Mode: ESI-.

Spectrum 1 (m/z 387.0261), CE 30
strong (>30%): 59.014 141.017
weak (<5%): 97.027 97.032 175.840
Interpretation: Reads as salt cluster ion (C10H15O10Na4-). Confidence 0.85. RT 10.6 min.

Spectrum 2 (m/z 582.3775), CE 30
strong (>30%): 283.264 [C18H35O2-] 508.341 [C25H51NO7P-]
medium (5-30%): 59.014 [C2H3O2-] 96.057 97.031 205.185 218.830 224.071 305.356 333.257 [C18H38O3P-] 363.670 564.973
Interpretation: Tentatively the lipid LPC 18:0 (C26H54NO7P, [M+CH3COO]-). Confidence 0.59. RT 10.6 min.

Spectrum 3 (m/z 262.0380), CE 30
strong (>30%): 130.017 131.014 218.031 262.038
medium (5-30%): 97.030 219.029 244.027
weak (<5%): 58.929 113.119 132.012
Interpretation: Likely metal adduct ion. Confidence 0.60. RT 10.7 min.

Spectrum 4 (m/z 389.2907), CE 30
strong (>30%): 59.014 [C2H3O2-]
medium (5-30%): 97.028 307.227 [C19H31O3-]
weak (<5%): 63.005 345.280 359.282
Interpretation: Best ion formula, uncertain: C21H41O6-. Confidence 0.73. RT 10.8 min.

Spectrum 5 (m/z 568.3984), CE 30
strong (>30%): 494.362 [C25H53NO6P-]
medium (5-30%): 54.932 59.014 [C2H3O2-] 78.959 [O3P-] 168.043 [C4H11NO4P-] 405.278 [C21H42O5P-]
weak (<5%): 54.929 84.110 97.029 99.957 423.288 494.435
Interpretation: C28H59NO8P-; most likely C26H56NO6P as [M+CH3COO]-. No structure assigned. Class: Glycerophospholipids. Confidence 0.90. RT 10.7 min.

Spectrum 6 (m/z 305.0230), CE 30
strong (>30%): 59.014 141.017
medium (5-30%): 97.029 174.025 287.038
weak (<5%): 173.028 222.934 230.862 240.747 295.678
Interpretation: Reads as salt cluster ion (C8H12O8Na3-). Confidence 0.96. RT 10.7 min.

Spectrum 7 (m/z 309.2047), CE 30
strong (>30%): 227.202 [C14H27O2-]
medium (5-30%): 59.014 [C2H3O2-] 71.882 309.206 [C16H30NaO4- precursor]
weak (<5%): 97.027 97.033 181.999 197.111 227.224
Interpretation: Best ion formula, uncertain: C16H30NaO4-. This ion alone may not settle the call. Confidence 0.89. RT 10.6 min.

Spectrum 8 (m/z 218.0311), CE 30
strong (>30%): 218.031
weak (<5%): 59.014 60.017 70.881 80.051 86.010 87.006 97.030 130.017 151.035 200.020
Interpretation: Neutral losses: H2O to 200.020. Small ions: 59.014 C2H3O2-. No confident formula. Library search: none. RT 10.7 min.

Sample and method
Sample origin: Mus musculus
MS platform: Thermo Q Exactive Plus Orbitrap
This injection: material: Neuro2A cells; method: negative ionization, reversed phase lipidomics; time: 48 hours after transfection; strain: N2A Piezo1 knockout cell line; chromatography: Reversed phase; Agilent InfinityLab Poroshell 120 EC-C18 (100 x 3mm,2.7um)
Dataset: Analysis of lipid profiles of N2A-Pz1-KO cells expressing tdTOMATO-vector (mock), TMEM120A, or TMEM120B
